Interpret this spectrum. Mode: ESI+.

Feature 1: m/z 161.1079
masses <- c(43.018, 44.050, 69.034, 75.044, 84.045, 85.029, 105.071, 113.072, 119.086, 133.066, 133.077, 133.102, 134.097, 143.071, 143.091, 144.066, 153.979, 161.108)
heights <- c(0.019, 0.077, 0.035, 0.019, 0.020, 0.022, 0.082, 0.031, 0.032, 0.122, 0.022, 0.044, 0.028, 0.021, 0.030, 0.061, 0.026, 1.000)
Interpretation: Ion formula probably C10H13N2+. Energy setting: 20.

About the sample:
MS platform: Thermo Orbitrap Exploris 480
Clinical group: ME/CFS patient
Material: feces
Extract: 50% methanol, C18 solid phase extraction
This injection: condition: MECFS; sample source: Fecal sample; chromatography: Reversed phase; CORTECS UPLC T3 (50 x 2.1mm, 1.6um)
Study: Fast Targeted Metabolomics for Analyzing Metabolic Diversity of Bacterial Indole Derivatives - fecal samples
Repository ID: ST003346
